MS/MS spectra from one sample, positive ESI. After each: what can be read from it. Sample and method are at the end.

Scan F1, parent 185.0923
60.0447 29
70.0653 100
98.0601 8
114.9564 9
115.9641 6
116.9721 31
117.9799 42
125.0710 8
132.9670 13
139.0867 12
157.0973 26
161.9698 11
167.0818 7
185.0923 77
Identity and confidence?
Tentatively O=C1NC(CO)C(=O)N2CCCC12 or a related isomer (C8H12N2O3, [M+H]+). Elutes at 1.4 min.
Peak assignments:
  60.0447 C2H6NO+ loss of C6H7NO2
  70.0653 C4H8N+ loss of C4H5NO3
  98.0601 C5H8NO+ loss of C3H5NO2
  125.0710 C6H9N2O+ loss of C2H4O2
  139.0867 C7H11N2O+ loss of CH2O2
  157.0973 C7H13N2O2+ loss of CO
  167.0818 C8H11N2O2+ loss of H2O
  185.0923 C8H13N2O3+ precursor
Candidates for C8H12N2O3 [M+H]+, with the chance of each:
  0.62 O=C1NC(CO)C(=O)N2CCCC12
  0.06 O=C1C(CO)NC(=O)N2CCCC12
  0.32 something else

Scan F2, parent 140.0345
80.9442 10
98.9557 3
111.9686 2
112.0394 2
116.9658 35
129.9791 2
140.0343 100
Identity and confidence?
Ion formula probably C6H6NO3+. Elutes at 1.4 min.

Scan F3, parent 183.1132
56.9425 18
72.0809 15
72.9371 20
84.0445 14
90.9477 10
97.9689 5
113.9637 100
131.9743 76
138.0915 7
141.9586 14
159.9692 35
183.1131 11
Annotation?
Ion formula C9H15N2O2+; adduct and structure open. Possibly formed in the source. Much of the strong signal is not assigned to this ion. Elutes at 1.4 min.

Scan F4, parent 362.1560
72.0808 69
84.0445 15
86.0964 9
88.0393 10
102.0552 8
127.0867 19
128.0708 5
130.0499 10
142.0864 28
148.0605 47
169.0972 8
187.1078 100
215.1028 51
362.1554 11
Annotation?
Tentatively Asp-Val-Glu, CC(C)C(NC(=O)C(N)CC(=O)O)C(=O)NC(CCC(=O)O)C(=O)O or a related isomer (C14H23N3O8, [M+H]+). Class: Polypeptides. Elutes at 1.4 min.
Peak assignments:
  72.0808 C4H10N+
  84.0445 C4H6NO+
  86.0964 C5H12N+
  88.0393 C3H6NO2+
  102.0552 C4H8NO2+
  127.0867 C6H11N2O+
  128.0708 C6H10NO2+
  130.0499 C5H8NO3+
  142.0864 C7H12NO2+
  148.0605 C5H10NO4+
  169.0972 C8H13N2O2+ loss of C6H11NO6
  187.1078 C8H15N2O3+ loss of C6H9NO5
  215.1028 C9H15N2O4+ loss of C5H9NO4
  362.1554 C14H24N3O8+ precursor
Candidates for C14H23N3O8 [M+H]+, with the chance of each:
  0.42 Asp-Val-Glu, CC(C)C(NC(=O)C(N)CC(=O)O)C(=O)NC(CCC(=O)O)C(=O)O
  0.07 Val-Asp-Glu, CC(C)C(N)C(=O)NC(CC(=O)O)C(=O)NC(CCC(=O)O)C(=O)O
  0.51 something else

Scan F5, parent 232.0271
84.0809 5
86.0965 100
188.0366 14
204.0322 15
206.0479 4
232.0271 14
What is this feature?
Losses from the precursor: CO to 204.0322, CO2 to 188.0366. Formula: undetermined. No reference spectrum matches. Elutes at 1.4 min.

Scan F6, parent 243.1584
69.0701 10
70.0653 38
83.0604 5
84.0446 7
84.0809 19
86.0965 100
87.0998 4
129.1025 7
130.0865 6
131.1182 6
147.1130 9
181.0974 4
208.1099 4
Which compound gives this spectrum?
By mass alone: 86.0965 C5H12N+, 84.0809 C5H10N+, 83.0604 C4H7N2+, 70.0653 C4H8N+, 69.0701 C5H9+. Formula: undetermined. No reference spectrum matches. Elutes at 1.4 min.

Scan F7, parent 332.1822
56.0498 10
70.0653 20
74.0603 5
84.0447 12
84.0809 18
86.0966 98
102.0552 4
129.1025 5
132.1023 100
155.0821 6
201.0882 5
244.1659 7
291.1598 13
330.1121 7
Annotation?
Tentatively Ala-Glu-Ile, CCC(C)C(NC(=O)C(CCC(=O)O)NC(=O)C(C)N)C(=O)O or a related isomer (C14H25N3O6, [M+H]+). Elutes at 1.5 min.
Peak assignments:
  56.0498 C3H6N+
  70.0653 C4H8N+
  74.0603 C3H8NO+
  84.0447 C4H6NO+
  84.0809 C5H10N+
  86.0966 C5H12N+
  102.0552 C4H8NO2+
  129.1025 C6H13N2O+
  132.1023 C6H14NO2+
  155.0821 C7H11N2O2+ loss of C7H15NO4
  244.1659 C11H22N3O3+ loss of C3H4O3
Candidates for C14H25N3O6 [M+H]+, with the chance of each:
  0.06 Glu-Ala-Ile, CCC(C)C(NC(=O)C(C)NC(=O)C(N)CCC(=O)O)C(=O)O
  0.05 Ala-Glu-Ile, CCC(C)C(NC(=O)C(CCC(=O)O)NC(=O)C(C)N)C(=O)O
  0.89 something else

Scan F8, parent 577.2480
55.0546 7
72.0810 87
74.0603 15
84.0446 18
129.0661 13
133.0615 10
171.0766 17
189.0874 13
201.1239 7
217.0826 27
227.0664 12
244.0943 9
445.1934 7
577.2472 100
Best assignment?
Ion C22H37N6O12+, likely [M+H]+ of C22H36N6O12; structure open. Elutes at 1.5 min.
Peak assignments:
  55.0546 C4H7+
  72.0810 C4H10N+
  74.0603 C3H8NO+
  84.0446 C4H6NO+
  129.0661 C5H9N2O2+
  133.0615 C4H9N2O3+
  171.0766 C7H11N2O3+
  201.1239 C9H17N2O3+
  227.0664 C9H11N2O5+
  445.1934 C18H29N4O9+ loss of C4H8N2O3
  577.2472 C22H37N6O12+ precursor
Candidates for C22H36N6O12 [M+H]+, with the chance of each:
  0.10 CC(C)C(NC(=O)C(CC(=O)O)NC(=O)C(N)C(C)O)C(=O)NC(CCC(=O)O)C(=O)NC(CC(N)=O)C(=O)O (in silico)
  0.90 something else

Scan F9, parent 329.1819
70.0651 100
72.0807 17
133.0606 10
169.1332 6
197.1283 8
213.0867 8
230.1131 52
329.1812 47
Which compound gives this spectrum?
Tentatively Val-Pro-Asn, CC(C)C(N)C(=O)N1CCCC1C(=O)NC(CC(N)=O)C(=O)O or a related isomer (C14H24N4O5, [M+H]+). Elutes at 1.5 min.
Peak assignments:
  70.0651 C4H8N+
  72.0807 C4H10N+
  133.0606 C4H9N2O3+ loss of C10H16N2O2
  169.1332 C9H17N2O+ loss of C5H8N2O4
  197.1283 C10H17N2O2+ loss of C4H8N2O3
  213.0867 C9H13N2O4+ loss of C5H12N2O
  230.1131 C9H16N3O4+ loss of C5H9NO
  329.1812 C14H25N4O5+ precursor
Candidates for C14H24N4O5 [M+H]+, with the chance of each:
  0.61 Val-Pro-Asn, CC(C)C(N)C(=O)N1CCCC1C(=O)NC(CC(N)=O)C(=O)O
  0.39 something else

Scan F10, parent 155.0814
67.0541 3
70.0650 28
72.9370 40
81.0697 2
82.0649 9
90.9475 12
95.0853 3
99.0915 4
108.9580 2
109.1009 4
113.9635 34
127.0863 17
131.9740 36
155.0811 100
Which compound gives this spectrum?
Ion formula C7H11N2O2+; adduct and structure open. Possibly formed in the source. Elutes at 1.5 min.

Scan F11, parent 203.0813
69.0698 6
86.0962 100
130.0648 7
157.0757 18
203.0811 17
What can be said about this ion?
Ion formula C11H11N2O2+; adduct and structure open. Another ion of the same compound would help confirm this. Much of the strong signal is not assigned to this ion. Elutes at 1.5 min.

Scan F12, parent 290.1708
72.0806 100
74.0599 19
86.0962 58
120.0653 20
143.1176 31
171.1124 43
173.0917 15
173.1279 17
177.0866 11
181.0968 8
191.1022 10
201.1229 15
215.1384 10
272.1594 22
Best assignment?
Tentatively Val-Ala-Thr, CC(NC(=O)C(N)C(C)C)C(=O)NC(C(=O)O)C(C)O or a related isomer (C12H23N3O5, [M+H]+). Elutes at 1.5 min.
Peak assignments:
  72.0806 C4H10N+
  74.0599 C3H8NO+
  86.0962 C5H12N+
  120.0653 C4H10NO3+ loss of C8H14N2O2
  143.1176 C7H15N2O+ loss of C5H9NO4
  171.1124 C8H15N2O2+ loss of C4H9NO3
  173.0917 C7H13N2O3+ loss of C5H11NO2
  173.1279 C8H17N2O2+ loss of C4H7NO3
  177.0866 C6H13N2O4+ loss of C6H11NO
  181.0968 C9H13N2O2+ loss of C3H11NO3
  191.1022 C7H15N2O4+ loss of C5H9NO
  201.1229 C9H17N2O3+ loss of C3H7NO2
  215.1384 C10H19N2O3+ loss of C2H5NO2
  272.1594 C12H22N3O4+ loss of H2O
Candidates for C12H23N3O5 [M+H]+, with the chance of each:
  0.56 Val-Ala-Thr, CC(NC(=O)C(N)C(C)C)C(=O)NC(C(=O)O)C(C)O
  0.03 Ala-Val-Thr, CC(N)C(=O)NC(C(=O)NC(C(=O)O)C(C)O)C(C)C
  0.41 something else

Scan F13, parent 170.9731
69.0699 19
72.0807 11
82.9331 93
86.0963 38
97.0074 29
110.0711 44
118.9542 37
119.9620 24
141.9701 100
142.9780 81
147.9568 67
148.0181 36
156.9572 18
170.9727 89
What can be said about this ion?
Likely chromium adduct ion: CrC3H4N4Na+. Elutes at 1.5 min.

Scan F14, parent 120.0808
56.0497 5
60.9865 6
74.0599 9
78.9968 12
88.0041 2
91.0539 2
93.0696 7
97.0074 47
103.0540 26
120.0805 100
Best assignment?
Ion formula C8H10N+; adduct and structure open. Possibly formed in the source. Elutes at 1.6 min.

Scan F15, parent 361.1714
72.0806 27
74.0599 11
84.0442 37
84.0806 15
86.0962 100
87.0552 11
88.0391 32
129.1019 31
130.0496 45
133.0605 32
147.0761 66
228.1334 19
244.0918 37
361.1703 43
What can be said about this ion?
Ion C14H25N4O7+, likely [M+H]+ of C14H24N4O7; structure open. Elutes at 1.6 min.
Peak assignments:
  72.0806 C4H10N+
  74.0599 C3H8NO+
  84.0442 C4H6NO+
  84.0806 C5H10N+
  86.0962 C5H12N+
  87.0552 C3H7N2O+
  88.0391 C3H6NO2+
  129.1019 C6H13N2O+
  130.0496 C5H8NO3+
  133.0605 C4H9N2O3+
  147.0761 C5H11N2O3+
  228.1334 C10H18N3O3+ loss of C4H7NO4
  244.0918 C9H14N3O5+ loss of C5H11NO2
  361.1703 C14H25N4O7+ precursor
Candidates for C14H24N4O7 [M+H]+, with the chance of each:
  0.14 Leu-Asn-Asp, CC(C)CC(N)C(=O)NC(CC(N)=O)C(=O)NC(CC(=O)O)C(=O)O
  0.08 Val-Asp-Gln, CC(C)C(N)C(=O)NC(CC(=O)O)C(=O)NC(CCC(N)=O)C(=O)O
  0.07 Leu-Asp-Asn, CC(C)CC(N)C(=O)NC(CC(=O)O)C(=O)NC(CC(N)=O)C(=O)O
  0.05 Ile-Asp-Asn, CCC(C)C(N)C(=O)NC(CC(=O)O)C(=O)NC(CC(N)=O)C(=O)O
  0.66 something else

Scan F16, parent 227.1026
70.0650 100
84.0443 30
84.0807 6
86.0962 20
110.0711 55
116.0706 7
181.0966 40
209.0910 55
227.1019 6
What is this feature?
Tentatively Cyclo(Pro-Glu), O=C(O)CCC1NC(=O)C2CCCN2C1=O or a related isomer (C10H14N2O4, [M+H]+). Elutes at 1.6 min.
Peak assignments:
  70.0650 C4H8N+ loss of C6H7NO4
  84.0443 C4H6NO+ loss of C6H9NO3
  84.0807 C5H10N+ loss of C5H5NO4
  86.0962 C5H12N+ loss of C5H3NO4
  116.0706 C5H10NO2+ loss of C5H5NO2
  181.0966 C9H13N2O2+ loss of CH2O2
  209.0910 C10H13N2O3+ loss of H2O
  227.1019 C10H15N2O4+ precursor
Candidates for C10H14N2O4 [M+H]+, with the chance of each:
  0.54 Cyclo(Pro-Glu), O=C(O)CCC1NC(=O)C2CCCN2C1=O
  0.04 CC(C(=O)O)N1CC(=O)N2CCCC2C1=O
  0.03 O=C(O)CCN1CC(=O)N2CCCC2C1=O
  0.39 something else

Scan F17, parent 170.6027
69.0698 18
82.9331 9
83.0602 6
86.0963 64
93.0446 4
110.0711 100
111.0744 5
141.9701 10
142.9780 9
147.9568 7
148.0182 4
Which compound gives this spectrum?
Formula: undetermined. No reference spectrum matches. Elutes at 1.6 min.

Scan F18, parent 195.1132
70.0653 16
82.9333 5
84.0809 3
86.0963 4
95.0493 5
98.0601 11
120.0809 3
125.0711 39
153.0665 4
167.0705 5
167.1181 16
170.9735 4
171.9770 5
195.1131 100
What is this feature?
Ion formula probably C10H15N2O2+. Elutes at 1.6 min.
Peak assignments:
  70.0653 C4H8N+ loss of C6H7NO2
  84.0809 C5H10N+ loss of C5H5NO2
  86.0963 C5H12N+ loss of C5H3NO2
  95.0493 C6H7O+ loss of C4H8N2O
  98.0601 C5H8NO+ loss of C5H7NO
  120.0809 C8H10N+ loss of C2H5NO2
  125.0711 C6H9N2O+ loss of C4H6O
  153.0665 C7H9N2O2+ loss of C3H6
  167.1181 C9H15N2O+ loss of CO
  195.1131 C10H15N2O2+ precursor
Candidates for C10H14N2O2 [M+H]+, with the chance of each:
  0.19 O=C1C2CCCN2C(=O)C2CCCN12
  0.03 3,6-bis(prop-2-enyl)piperazine-2,5-dione, C=CCC1NC(=O)C(CC=C)NC1=O
  0.78 something else

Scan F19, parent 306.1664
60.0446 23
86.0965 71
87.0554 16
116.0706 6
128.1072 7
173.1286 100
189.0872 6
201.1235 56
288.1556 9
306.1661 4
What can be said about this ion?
Ion C12H24N3O6+, likely [M+H]+ of C12H23N3O6; structure open. Elutes at 1.6 min.
Peak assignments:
  60.0446 C2H6NO+
  86.0965 C5H12N+
  87.0554 C3H7N2O+
  116.0706 C5H10NO2+ loss of C7H14N2O4
  128.1072 C7H14NO+ loss of C5H10N2O5
  173.1286 C8H17N2O2+ loss of C4H7NO4
  189.0872 C7H13N2O4+ loss of C5H11NO2
  201.1235 C9H17N2O3+ loss of C3H7NO3
  288.1556 C12H22N3O5+ loss of H2O
  306.1661 C12H24N3O6+ precursor
Candidates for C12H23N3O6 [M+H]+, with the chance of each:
  0.16 Ser-Leu-Ser, CC(C)CC(NC(=O)C(N)CO)C(=O)NC(CO)C(=O)O
  0.04 Ser-Ile-Ser, CCC(C)C(NC(=O)C(N)CO)C(=O)NC(CO)C(=O)O
  0.80 something else

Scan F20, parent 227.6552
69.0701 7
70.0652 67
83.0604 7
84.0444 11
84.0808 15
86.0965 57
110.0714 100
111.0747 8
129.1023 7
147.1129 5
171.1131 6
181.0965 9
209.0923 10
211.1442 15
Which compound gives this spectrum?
Formula: undetermined. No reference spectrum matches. Elutes at 1.6 min.

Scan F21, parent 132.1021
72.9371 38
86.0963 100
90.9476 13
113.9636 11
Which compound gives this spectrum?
Tentatively Isoleucine, CCC(C)C(N)C(=O)O or a related isomer (C6H13NO2, [M+H]+). Elutes at 1.6 min.
Peak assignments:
  86.0963 C5H12N+ loss of CH2O2
Candidates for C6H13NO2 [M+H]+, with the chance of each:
  0.61 Isoleucine, CCC(C)C(N)C(=O)O
  0.06 Leucine, CC(C)CC(N)C(=O)O
  0.33 something else

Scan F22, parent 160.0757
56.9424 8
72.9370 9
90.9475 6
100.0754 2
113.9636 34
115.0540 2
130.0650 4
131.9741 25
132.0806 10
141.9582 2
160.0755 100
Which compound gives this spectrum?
Ion formula C10H10NO+; adduct and structure open. A better scan would help confirm this. Elutes at 1.6 min.

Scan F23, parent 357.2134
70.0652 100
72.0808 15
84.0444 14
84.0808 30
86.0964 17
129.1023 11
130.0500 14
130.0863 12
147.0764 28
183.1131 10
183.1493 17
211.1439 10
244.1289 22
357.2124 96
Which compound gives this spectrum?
Tentatively Ile-Pro-Gln, CCC(C)C(N)C(=O)N1CCCC1C(=O)NC(CCC(N)=O)C(=O)O or a related isomer (C16H28N4O5, [M+H]+). Elutes at 1.7 min.
Peak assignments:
  70.0652 C4H8N+
  72.0808 C4H10N+
  84.0444 C4H6NO+
  84.0808 C5H10N+
  86.0964 C5H12N+
  129.1023 C6H13N2O+
  130.0500 C5H8NO3+
  130.0863 C6H12NO2+
  147.0764 C5H11N2O3+
  183.1131 C9H15N2O2+ loss of C7H14N2O3
  183.1493 C10H19N2O+ loss of C6H10N2O4
  211.1439 C11H19N2O2+ loss of C5H10N2O3
  244.1289 C10H18N3O4+ loss of C6H11NO
  357.2124 C16H29N4O5+ precursor
Candidates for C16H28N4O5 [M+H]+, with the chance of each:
  0.24 Leu-Pro-Gln, CC(C)CC(N)C(=O)N1CCCC1C(=O)NC(CCC(N)=O)C(=O)O
  0.15 Ile-Pro-Gln, CCC(C)C(N)C(=O)N1CCCC1C(=O)NC(CCC(N)=O)C(=O)O
  0.61 something else

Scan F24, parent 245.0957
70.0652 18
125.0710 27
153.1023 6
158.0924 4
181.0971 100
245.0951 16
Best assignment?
Tentatively Cyclo(L-Pro-OMet), C[S+]([O-])CCC1NC(=O)C2CCCN2C1=O or a related isomer (C10H16N2O3S, [M+H]+). Class: Carboxylic acids and derivatives. Elutes at 1.7 min.
Peak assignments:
  70.0652 C4H8N+ loss of C6H9NO3S
  125.0710 C6H9N2O+ loss of C4H8O2S
  153.1023 C8H13N2O+ loss of C2H4O2S
  181.0971 C9H13N2O2+ loss of CH4OS
  245.0951 C10H17N2O3S+ precursor
Candidates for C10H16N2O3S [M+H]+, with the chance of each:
  0.64 Cyclo(L-Pro-OMet), C[S+]([O-])CCC1NC(=O)C2CCCN2C1=O
  0.36 something else

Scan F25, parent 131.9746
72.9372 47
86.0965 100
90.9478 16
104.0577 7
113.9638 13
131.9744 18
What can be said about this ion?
Likely iron adduct ion: FeC2H6NO2+. Elutes at 1.7 min.

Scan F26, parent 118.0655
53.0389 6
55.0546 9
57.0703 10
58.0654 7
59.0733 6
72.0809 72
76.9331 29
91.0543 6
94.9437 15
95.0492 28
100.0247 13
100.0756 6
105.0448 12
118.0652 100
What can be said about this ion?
Ion formula C8H8N+; adduct and structure open. Much of the strong signal is not assigned to this ion. Elutes at 1.7 min.

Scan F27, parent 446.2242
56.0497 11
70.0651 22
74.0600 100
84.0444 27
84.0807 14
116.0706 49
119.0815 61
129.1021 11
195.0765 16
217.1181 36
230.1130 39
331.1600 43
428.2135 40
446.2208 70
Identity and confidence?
Losses from the precursor: H2O to 428.2135. By mass alone: 129.1021 C6H13N2O+, 119.0815 C4H11N2O2+, 116.0706 C5H10NO2+, 84.0807 C5H10N+, 84.0444 C4H6NO+, 74.0600 C3H8NO+, 70.0651 C4H8N+, 56.0497 C3H6N+. Ranked ion formulas (unconfirmed): C18H32N5O8+ 0.26. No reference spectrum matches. Elutes at 1.7 min.

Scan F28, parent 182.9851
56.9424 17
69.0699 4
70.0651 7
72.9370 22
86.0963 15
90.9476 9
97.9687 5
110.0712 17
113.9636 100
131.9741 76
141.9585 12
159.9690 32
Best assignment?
Reads as inorganic or metal-containing ion. Elutes at 1.7 min.

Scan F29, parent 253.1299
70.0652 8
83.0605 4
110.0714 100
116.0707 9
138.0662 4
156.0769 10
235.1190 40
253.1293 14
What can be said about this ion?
Tentatively Histidylproline, NC(Cc1c[nH]cn1)C(=O)N1CCCC1C(=O)O or a related isomer (C11H16N4O3, [M+H]+). Class: Carboxylic acids and derivatives. Elutes at 1.8 min.
Peak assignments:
  70.0652 C4H8N+ loss of C7H9N3O3
  83.0605 C4H7N2+ loss of C7H10N2O3
  110.0714 C5H8N3+ loss of C6H9NO3
  116.0707 C5H10NO2+ loss of C6H7N3O
  138.0662 C6H8N3O+ loss of C5H9NO2
  156.0769 C6H10N3O2+ loss of C5H7NO
  235.1190 C11H15N4O2+ loss of H2O
  253.1293 C11H17N4O3+ precursor
Candidates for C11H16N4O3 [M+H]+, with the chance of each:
  0.54 Histidylproline, NC(Cc1c[nH]cn1)C(=O)N1CCCC1C(=O)O
  0.03 Pro-His, O=C(O)C(Cc1cnc[nH]1)NC(=O)C1CCCN1
  0.43 something else

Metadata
Acquired on: Q Exactive
Run type: blank
Study: P aeruginosa specialized metabolome
Accession: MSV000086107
